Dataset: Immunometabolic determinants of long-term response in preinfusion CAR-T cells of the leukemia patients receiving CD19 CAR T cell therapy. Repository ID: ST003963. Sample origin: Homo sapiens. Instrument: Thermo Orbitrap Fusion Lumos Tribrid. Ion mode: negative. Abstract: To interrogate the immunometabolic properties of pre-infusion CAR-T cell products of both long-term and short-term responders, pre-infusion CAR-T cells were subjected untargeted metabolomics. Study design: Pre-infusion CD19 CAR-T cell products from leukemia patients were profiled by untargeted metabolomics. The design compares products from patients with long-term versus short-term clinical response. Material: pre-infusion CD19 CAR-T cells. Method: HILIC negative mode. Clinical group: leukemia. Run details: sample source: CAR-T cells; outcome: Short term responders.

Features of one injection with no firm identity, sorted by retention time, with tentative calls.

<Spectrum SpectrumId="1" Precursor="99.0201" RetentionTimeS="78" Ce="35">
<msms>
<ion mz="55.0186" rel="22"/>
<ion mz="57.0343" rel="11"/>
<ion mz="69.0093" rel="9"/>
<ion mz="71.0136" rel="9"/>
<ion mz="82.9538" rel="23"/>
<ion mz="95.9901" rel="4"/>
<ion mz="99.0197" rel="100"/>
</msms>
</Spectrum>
Ion C3H3N2O2-, likely [M-H]- of C3H4N2O2; structure open.

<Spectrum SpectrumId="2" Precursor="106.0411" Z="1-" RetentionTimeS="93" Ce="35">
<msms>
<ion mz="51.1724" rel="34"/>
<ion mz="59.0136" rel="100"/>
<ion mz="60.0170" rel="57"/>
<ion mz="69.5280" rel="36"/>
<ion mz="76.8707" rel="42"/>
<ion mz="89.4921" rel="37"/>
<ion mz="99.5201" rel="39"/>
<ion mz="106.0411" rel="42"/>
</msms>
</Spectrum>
Ion formula probably C5H4N3-. May be an in-source fragment. Some main peaks are unassigned, so the spectrum may be mixed.

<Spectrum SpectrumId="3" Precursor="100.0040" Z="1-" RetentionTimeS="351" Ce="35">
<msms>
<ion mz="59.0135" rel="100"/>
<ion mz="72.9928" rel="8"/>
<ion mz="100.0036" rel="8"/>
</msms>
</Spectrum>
Ion C3H2NO3-, likely [M-H]- of C3H3NO3; structure open. Some main peaks are unassigned, so the spectrum may be mixed.

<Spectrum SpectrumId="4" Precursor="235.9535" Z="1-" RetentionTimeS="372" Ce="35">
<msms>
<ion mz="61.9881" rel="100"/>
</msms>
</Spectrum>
Formula candidates: C5H3ClN3O4S- (score 0.13, explains 66%). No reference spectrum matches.

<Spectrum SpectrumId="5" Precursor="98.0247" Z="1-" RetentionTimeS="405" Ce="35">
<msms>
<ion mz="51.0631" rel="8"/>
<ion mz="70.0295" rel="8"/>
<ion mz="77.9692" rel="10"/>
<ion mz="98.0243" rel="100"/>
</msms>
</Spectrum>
Ion C4H4NO2-, likely [M-H]- of C4H5NO2; structure open.

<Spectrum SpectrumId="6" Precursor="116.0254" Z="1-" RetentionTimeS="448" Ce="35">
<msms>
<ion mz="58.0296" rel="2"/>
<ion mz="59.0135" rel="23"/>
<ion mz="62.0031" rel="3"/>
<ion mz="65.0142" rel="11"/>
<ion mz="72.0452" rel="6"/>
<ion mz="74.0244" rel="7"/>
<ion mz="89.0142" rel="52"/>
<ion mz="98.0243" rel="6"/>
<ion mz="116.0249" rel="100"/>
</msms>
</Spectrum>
Ion C6H2N3-, likely [M-H]- of C6H3N3; structure open.

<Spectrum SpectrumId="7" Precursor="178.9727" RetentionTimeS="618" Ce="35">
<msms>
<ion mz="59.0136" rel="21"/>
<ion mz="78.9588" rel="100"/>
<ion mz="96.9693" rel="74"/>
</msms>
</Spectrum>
Reads as salt cluster ion (C2H5O6PNa-).

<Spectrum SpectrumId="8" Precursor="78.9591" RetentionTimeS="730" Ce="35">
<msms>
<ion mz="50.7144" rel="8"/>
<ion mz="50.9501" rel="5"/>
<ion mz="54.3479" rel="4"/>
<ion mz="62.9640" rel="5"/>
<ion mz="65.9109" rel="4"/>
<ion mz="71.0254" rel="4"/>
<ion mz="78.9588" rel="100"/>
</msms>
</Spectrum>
Likely inorganic or metal-containing ion.

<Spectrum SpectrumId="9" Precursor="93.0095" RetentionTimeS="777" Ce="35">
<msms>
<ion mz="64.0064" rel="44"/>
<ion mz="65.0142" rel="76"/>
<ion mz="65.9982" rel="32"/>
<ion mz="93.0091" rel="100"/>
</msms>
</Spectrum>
Tentatively 2-(hydroxymethylidene)propanedinitrile, N#CC(C#N)=CO (C4H2N2O, [M-H]-).
Fragment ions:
- 64.0064 C3N2-•
- 65.0142 C3HN2- loss of CO
- 65.9982 C3NO- loss of HCN
- 93.0091 C4HN2O- precursor
Ranked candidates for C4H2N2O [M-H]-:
- 2-(hydroxymethylidene)propanedinitrile, N#CC(C#N)=CO (0.52)
- something else (0.48)
